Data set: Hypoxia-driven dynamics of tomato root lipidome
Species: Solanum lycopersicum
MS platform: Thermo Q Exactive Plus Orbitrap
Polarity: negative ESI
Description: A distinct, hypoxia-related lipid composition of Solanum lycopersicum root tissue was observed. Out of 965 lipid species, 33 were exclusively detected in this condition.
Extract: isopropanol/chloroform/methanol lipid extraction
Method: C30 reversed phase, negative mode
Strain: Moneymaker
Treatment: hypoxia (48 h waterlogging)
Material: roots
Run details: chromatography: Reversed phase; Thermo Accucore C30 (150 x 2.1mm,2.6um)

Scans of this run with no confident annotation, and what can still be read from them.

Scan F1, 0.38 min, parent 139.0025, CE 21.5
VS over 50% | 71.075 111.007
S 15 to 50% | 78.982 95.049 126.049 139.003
Mass differences fit CO to 111.007, C2H4O2 to 78.982.

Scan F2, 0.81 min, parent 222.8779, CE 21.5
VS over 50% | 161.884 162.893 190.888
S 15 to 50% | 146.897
Likely inorganic or metal-containing ion. Confidence 0.80.

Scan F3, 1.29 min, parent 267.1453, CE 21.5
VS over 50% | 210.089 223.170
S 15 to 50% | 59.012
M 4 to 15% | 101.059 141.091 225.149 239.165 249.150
Ion formula probably C12H25O4S-. The selected precursor is its M+2 isotope peak. The spectrum may be mixed.

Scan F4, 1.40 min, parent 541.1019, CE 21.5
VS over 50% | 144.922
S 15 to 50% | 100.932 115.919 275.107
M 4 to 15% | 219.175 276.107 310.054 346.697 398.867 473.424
Likely inorganic or metal-containing ion. Confidence 0.80.

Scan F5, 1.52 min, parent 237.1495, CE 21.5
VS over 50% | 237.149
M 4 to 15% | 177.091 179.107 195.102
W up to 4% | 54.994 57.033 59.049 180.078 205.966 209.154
Likely formula C14H22O3 ([M-H]-, ion C14H21O3-). Confidence 0.87.
Peak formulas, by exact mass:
  177.091 C11H13O2- loss of C3H8O
  179.107 C11H15O2- loss of C3H6O
  180.078 C10H12O3-•
  195.102 C11H15O3- loss of C3H6
  209.154 C13H21O2- loss of CO
  237.149 precursor

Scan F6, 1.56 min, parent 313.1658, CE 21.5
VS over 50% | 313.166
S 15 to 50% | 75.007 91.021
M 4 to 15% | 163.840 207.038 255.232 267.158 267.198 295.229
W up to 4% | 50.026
Ion formula probably C16H25O6-. This scan alone may not settle the call. The spectrum may be mixed.

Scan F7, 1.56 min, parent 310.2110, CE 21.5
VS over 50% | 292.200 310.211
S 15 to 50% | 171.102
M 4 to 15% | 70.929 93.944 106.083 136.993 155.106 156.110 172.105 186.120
Ion formula C18H29O4-; adduct and structure open. The selected precursor is its M+1 isotope peak.

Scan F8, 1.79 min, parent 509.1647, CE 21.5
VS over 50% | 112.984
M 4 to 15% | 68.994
Ion formula probably C22H30NaO12-. This ion alone may not settle the call.

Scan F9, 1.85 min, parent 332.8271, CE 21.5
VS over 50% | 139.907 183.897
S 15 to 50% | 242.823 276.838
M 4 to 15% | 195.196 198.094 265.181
Likely inorganic or metal-containing ion. Confidence 0.80.

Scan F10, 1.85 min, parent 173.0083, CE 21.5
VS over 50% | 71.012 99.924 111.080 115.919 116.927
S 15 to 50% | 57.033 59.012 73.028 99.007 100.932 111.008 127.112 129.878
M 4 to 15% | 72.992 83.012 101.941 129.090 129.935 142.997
Ion formula probably C6H5O6-. The spectrum may be mixed.

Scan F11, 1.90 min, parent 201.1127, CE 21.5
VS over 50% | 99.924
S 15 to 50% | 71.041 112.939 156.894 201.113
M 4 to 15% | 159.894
Ion formula probably C10H17O4-. This scan alone may not settle the call. The spectrum may be mixed.

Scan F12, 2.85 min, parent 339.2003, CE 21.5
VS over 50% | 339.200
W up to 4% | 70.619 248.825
Ion formula probably C19H31O3S-. This scan alone may not settle the call.

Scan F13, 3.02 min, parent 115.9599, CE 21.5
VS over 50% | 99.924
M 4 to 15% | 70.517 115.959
Likely inorganic or metal-containing ion. This scan alone may not settle the call. Confidence 0.78. The spectrum may be mixed.

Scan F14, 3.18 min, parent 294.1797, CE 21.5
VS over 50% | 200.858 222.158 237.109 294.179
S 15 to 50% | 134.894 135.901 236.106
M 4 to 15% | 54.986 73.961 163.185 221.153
Ion formula C17H25O4-; adduct and structure open. The selected precursor is its M+1 isotope peak.

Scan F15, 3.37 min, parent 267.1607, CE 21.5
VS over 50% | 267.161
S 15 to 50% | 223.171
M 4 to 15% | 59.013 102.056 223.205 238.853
Ion formula probably C15H23O4-. Confidence 0.68.
Peak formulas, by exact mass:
  223.171 C14H23O2- loss of CO2
  267.161 precursor

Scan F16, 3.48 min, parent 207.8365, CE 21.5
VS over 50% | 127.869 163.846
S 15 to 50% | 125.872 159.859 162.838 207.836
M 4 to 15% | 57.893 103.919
Likely inorganic or metal-containing ion. Confidence 0.80.

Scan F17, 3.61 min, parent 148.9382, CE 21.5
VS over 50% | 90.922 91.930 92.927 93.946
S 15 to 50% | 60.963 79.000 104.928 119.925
Likely inorganic or metal-containing ion. Confidence 0.80. The spectrum may be mixed.

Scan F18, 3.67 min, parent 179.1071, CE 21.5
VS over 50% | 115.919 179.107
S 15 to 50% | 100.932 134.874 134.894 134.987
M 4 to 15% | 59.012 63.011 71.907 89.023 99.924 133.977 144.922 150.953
Likely inorganic or metal-containing ion. Confidence 0.80. The spectrum may be mixed.

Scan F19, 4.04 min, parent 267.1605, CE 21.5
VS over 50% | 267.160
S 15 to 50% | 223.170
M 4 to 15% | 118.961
Ion formula C15H23O4-; adduct and structure open. This scan alone may not settle the call. Confidence 0.97.
Peak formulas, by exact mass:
  223.170 C14H23O2- loss of CO2
  267.160 precursor
